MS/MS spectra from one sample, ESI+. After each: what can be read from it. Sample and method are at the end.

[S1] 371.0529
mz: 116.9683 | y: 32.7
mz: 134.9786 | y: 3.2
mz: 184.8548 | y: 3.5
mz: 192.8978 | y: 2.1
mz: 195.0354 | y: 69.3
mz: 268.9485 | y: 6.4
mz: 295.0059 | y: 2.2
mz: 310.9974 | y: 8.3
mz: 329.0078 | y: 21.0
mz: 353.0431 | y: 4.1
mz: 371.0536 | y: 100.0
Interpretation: Likely metal adduct ion. Estimated probability 0.78. Eluted at 12.9 min.

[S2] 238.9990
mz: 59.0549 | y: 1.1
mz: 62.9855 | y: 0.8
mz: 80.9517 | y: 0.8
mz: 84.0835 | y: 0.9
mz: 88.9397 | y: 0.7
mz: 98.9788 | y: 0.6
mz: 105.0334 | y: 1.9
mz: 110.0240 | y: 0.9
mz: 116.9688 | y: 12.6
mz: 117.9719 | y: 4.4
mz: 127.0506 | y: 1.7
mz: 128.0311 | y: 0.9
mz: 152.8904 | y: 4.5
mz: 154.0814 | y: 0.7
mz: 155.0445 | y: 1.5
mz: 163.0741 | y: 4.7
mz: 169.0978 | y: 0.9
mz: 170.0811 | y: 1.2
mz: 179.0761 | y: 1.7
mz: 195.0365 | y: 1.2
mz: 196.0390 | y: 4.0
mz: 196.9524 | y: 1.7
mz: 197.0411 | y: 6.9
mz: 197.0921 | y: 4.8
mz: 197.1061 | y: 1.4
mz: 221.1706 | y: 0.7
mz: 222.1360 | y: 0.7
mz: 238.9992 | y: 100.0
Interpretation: Precursor loses C3H6 to 196.9524. Eluted at 12.8 min.

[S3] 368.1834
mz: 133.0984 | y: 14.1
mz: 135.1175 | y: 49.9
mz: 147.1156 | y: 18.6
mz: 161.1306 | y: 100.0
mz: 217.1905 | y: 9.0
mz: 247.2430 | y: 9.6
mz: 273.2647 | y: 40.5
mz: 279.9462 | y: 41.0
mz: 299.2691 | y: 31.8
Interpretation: Tentative composition C22H26NO4+. This scan alone may not settle the call. Much of the strong signal is not assigned to this ion. Eluted at 10.9 min.

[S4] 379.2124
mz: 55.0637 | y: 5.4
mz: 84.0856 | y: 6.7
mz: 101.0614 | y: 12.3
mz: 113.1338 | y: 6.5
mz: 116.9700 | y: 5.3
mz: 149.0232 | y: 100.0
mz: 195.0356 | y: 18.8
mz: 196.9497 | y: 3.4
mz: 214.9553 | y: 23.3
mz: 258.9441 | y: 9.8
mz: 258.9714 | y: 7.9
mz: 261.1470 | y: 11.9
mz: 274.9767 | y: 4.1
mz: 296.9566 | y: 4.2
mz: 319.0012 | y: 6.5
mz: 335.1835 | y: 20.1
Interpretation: Main product ions: 149.0232 C8H5O3+, 113.1338 C8H17+. Tentative composition C21H31O6+. Likely class: Benzene and substituted derivatives. Estimated probability 0.59. Eluted at 13.3 min.

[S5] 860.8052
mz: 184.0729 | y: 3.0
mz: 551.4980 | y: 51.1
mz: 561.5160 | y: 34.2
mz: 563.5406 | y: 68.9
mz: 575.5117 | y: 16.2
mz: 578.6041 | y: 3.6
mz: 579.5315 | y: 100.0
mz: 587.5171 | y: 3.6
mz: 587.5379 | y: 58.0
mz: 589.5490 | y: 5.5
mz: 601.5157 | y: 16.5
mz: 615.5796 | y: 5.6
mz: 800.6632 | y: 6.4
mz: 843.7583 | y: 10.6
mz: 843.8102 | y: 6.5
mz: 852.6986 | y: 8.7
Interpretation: Ion formula C55H106NO5+; adduct and structure open. This scan alone may not settle the call. Eluted at 10.8 min.

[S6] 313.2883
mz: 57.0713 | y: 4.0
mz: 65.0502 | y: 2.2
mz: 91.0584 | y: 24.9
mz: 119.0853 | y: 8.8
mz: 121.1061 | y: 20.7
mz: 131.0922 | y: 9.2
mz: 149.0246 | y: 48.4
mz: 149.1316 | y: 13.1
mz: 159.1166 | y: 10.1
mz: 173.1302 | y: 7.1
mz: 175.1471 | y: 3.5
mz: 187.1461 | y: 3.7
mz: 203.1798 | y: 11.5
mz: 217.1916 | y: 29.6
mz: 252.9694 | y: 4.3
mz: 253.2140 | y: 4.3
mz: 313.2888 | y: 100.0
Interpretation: Fragments with one fitting formula: 159.1166 C12H15+, 119.0853 C9H11+. Eluted at 10.9 min.

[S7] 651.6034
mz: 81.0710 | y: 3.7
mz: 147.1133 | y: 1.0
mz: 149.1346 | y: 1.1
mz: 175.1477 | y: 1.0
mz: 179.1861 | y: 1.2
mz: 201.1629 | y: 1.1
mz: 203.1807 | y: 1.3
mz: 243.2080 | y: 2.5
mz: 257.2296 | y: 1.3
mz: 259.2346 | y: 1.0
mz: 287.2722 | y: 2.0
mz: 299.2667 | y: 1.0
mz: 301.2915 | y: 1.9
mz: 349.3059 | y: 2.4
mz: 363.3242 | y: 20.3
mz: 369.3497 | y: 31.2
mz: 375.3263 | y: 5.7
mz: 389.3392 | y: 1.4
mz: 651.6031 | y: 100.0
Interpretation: Fragments with one fitting formula: 81.0710 C6H9+. Formula candidates: C40H79N2O4+ (73% of fragment height). Eluted at 10.9 min.

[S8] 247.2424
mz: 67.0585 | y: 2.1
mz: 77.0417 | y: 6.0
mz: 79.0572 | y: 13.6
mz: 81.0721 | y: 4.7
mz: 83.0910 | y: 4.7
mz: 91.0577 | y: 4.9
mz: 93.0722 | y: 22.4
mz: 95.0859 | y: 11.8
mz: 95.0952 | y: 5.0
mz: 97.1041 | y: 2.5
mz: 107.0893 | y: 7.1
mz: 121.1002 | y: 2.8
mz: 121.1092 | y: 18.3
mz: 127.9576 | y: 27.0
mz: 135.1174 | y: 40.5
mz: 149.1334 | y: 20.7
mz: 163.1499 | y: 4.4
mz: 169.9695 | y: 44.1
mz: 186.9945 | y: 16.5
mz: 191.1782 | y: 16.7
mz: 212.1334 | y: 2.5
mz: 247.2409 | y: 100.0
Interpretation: Tentative composition C18H31+. This scan alone may not settle the call. Eluted at 10.7 min.

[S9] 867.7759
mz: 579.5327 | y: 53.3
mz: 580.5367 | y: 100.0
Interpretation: Ion formula C55H104NaO5+; adduct and structure open. Another ion of the same compound would help confirm this. Eluted at 10.9 min.

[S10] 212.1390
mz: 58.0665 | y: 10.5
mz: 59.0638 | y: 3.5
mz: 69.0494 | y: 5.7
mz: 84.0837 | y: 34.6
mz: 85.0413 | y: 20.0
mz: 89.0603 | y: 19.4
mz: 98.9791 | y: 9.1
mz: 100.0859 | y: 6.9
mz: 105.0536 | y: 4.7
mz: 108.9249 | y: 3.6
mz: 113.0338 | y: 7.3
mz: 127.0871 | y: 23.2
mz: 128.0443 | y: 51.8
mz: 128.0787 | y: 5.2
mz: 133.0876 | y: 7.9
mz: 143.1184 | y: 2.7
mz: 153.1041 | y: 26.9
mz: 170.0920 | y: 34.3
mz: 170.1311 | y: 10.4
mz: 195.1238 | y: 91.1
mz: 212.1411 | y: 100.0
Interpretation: Precursor loses C3H6 to 170.0920. Fragments with one fitting formula: 113.0338 C4H5N2O2+, 89.0603 C4H9O2+. Commonly read as 89.0603 (polyethylene glycol unit), though other structures fit. Eluted at 13.3 min.

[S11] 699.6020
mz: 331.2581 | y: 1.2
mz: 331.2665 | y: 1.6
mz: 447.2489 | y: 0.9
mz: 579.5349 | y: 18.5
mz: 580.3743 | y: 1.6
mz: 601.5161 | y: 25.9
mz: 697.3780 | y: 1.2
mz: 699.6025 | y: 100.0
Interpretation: Likely inorganic or metal-containing ion. Estimated probability 0.80. Eluted at 11.0 min.

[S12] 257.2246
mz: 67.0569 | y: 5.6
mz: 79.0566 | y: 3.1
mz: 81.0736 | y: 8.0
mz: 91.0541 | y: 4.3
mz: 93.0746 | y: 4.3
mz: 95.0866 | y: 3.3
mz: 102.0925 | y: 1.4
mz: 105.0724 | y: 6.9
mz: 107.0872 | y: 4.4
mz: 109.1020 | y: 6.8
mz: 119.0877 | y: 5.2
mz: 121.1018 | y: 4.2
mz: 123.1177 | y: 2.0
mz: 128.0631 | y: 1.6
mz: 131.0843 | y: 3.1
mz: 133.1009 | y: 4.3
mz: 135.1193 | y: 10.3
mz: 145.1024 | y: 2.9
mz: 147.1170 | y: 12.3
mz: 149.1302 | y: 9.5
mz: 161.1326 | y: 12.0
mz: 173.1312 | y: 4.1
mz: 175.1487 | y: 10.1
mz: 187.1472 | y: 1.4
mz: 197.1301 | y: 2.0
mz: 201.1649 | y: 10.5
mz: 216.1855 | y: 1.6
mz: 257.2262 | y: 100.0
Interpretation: Ion formula C19H29+; adduct and structure open. This scan alone may not settle the call. Eluted at 10.7 min.

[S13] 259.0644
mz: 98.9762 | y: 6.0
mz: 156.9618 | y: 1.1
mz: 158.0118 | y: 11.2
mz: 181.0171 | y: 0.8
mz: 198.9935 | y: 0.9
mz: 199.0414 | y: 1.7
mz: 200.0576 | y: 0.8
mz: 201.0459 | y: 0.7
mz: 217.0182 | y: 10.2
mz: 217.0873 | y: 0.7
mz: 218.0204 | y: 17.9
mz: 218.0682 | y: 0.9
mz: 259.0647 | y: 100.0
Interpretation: Probably not a sample metabolite as such: iron adduct ion, FeC13H17NO+. Estimated probability 0.67. Eluted at 11.5 min.

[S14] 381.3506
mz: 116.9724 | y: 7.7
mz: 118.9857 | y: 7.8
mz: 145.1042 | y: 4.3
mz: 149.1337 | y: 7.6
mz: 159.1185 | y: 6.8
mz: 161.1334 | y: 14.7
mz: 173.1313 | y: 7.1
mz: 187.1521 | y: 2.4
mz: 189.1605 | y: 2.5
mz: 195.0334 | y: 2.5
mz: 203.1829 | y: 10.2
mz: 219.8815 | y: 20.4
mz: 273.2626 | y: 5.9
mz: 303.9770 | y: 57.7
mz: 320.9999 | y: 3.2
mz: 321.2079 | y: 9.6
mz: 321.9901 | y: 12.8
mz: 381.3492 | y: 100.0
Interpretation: Fragments with one fitting formula: 161.1334 C12H17+, 149.1337 C11H17+. Eluted at 10.9 min.

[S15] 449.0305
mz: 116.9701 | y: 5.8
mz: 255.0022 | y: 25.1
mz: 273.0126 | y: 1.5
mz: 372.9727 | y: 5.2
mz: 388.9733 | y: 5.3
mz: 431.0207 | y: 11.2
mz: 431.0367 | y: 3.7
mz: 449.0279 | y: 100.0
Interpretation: Likely inorganic or metal-containing ion. This scan alone may not settle the call. Estimated probability 0.70. Eluted at 13.0 min.

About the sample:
Organism listed for the study: Homo sapiens/Rattus norvegicus
Run details: method: QTOF positive mode
Project: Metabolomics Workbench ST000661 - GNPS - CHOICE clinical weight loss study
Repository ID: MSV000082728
